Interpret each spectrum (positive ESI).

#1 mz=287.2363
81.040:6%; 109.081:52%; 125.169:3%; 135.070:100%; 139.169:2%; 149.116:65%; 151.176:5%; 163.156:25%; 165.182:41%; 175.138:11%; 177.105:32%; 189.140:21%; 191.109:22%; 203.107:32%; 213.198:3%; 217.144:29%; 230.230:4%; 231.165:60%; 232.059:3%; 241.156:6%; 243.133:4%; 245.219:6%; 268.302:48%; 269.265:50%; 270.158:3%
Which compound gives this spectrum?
The ion is C20H31O+. A better scan would help confirm this. Much of the strong signal is not assigned to this ion. RT 23.3 min.

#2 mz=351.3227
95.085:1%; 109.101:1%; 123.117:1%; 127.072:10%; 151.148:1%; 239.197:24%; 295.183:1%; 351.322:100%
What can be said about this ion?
C19H39N6+; most likely C19H38N6 as [M+H]+. No structure assigned. Estimated probability 0.80. RT 23.1 min.
Structure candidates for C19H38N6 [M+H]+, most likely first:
  CC(C)(C)CC(C)(C)Nc1nc(N)nc(NC(C)(C)CC(C)(C)C)n1 (in silico), p=0.18
  not listed, p=0.82
Peak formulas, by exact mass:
  m/z 109.101 C8H13+
  m/z 239.197 C11H23N6+
  m/z 351.322 precursor

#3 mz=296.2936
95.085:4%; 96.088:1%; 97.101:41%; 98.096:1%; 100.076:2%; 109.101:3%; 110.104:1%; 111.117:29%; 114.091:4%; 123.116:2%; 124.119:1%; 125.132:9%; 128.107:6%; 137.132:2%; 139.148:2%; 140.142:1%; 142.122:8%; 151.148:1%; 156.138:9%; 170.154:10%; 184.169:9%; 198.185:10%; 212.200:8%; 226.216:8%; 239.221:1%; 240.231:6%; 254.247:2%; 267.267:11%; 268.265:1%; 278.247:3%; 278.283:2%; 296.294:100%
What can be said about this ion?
C19H38NO+; most likely C19H37NO as [M+H]+. No structure assigned. Estimated probability 0.96. RT 23.4 min.
Peak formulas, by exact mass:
  m/z 95.085 C7H11+
  m/z 97.101 C7H13+
  m/z 109.101 C8H13+
  m/z 111.117 C8H15+
  m/z 114.091 C6H12NO+
  m/z 123.116 C9H15+
  m/z 125.132 C9H17+
  m/z 128.107 C7H14NO+
  m/z 137.132 C10H17+
  m/z 139.148 C10H19+
  m/z 142.122 C8H16NO+
  m/z 156.138 C9H18NO+
  m/z 170.154 C10H20NO+
  m/z 184.169 C11H22NO+
  m/z 198.185 C12H24NO+ loss of C7H14
  m/z 212.200 C13H26NO+ loss of C6H12
  m/z 226.216 C14H28NO+ loss of C5H10
  m/z 240.231 C15H30NO+ loss of C4H8
  m/z 254.247 C16H32NO+ loss of C3H6
  m/z 267.267 C18H35O+ loss of CH3N
  m/z 278.283 C19H36N+ loss of H2O
  m/z 296.294 precursor

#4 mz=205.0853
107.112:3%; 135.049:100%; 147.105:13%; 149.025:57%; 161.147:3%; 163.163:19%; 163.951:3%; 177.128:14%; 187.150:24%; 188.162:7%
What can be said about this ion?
Tentative composition C12H13O3+. A better scan would help confirm this. Much of the strong signal is not assigned to this ion. RT 23.2 min.

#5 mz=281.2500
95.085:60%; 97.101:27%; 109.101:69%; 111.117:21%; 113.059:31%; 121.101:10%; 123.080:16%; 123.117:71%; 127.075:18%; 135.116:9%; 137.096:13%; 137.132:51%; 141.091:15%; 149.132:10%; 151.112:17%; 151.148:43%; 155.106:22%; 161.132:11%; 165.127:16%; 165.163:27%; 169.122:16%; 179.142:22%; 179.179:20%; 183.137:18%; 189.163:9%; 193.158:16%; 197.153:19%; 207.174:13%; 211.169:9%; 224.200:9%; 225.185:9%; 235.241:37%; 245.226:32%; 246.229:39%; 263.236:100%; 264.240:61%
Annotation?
Unknown. RT 23.3 min.

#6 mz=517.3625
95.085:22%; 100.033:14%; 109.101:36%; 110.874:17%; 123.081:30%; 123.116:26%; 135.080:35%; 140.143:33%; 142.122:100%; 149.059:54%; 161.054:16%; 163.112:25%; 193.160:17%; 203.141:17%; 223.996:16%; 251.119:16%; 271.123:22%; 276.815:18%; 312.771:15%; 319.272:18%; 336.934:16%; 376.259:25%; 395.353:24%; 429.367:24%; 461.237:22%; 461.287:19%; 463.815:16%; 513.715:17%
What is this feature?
Fragments with one fitting formula: 163.112 C11H15O+, 140.143 C9H18N+, 123.116 C9H15+, 109.101 C8H13+, 95.085 C7H11+. RT 23.2 min.

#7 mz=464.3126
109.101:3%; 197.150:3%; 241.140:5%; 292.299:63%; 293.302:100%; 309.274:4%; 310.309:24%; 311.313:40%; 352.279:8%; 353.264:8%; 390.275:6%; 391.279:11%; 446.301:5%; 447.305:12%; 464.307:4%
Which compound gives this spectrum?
The ion is C23H47NO6P+. RT 23.4 min.

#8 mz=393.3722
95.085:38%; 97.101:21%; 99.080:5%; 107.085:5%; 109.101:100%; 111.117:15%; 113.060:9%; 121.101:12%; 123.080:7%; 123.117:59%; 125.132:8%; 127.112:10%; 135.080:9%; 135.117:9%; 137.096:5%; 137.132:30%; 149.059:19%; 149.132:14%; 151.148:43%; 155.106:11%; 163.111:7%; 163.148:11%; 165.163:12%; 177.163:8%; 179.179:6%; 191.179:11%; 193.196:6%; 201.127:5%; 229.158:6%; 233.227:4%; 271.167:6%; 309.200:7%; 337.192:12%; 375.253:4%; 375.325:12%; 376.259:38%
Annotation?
Tentative composition C26H49O2+. Estimated probability 0.56. RT 23.5 min.
Peak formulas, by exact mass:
  m/z 95.085 C7H11+
  m/z 97.101 C7H13+
  m/z 99.080 C6H11O+
  m/z 107.085 C8H11+
  m/z 109.101 C8H13+
  m/z 111.117 C8H15+
  m/z 113.060 C6H9O2+
  m/z 121.101 C9H13+
  m/z 123.080 C8H11O+
  m/z 123.117 C9H15+
  m/z 125.132 C9H17+
  m/z 127.112 C8H15O+
  m/z 135.080 C9H11O+
  m/z 135.117 C10H15+
  m/z 137.096 C9H13O+
  m/z 137.132 C10H17+
  m/z 149.132 C11H17+
  m/z 151.148 C11H19+
  m/z 155.106 C9H15O2+
  m/z 163.111 C11H15O+
  m/z 163.148 C12H19+
  m/z 165.163 C12H21+
  m/z 177.163 C13H21+
  m/z 179.179 C13H23+
  m/z 191.179 C14H23+
  m/z 193.196 C14H25+
  m/z 233.227 C17H29+

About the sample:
Organism or sample type: Homo sapiens
Acquired on: LTQ Orbitrap Velos
This injection: material: primary human airway epithelial cells; time: 0 h; treatment: mock infection; method: lipidomics LC-MS/MS positive mode, HSS T3 column, LTQ Orbitrap Velos
Project: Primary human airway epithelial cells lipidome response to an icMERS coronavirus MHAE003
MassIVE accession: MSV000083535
